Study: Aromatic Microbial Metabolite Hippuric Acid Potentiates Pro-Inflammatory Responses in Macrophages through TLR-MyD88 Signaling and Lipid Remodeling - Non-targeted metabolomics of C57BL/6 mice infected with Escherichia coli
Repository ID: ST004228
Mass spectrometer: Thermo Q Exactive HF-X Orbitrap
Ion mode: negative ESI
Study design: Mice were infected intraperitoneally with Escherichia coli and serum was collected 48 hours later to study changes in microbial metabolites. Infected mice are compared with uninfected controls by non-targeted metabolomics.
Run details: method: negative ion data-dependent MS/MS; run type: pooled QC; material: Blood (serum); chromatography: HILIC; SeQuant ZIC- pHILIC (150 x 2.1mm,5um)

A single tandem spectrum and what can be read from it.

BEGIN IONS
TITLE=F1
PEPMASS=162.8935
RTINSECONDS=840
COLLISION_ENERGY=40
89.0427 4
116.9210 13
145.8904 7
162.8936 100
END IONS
Reads as inorganic or metal-containing ion. (p = 0.80) The spectrum may be mixed.
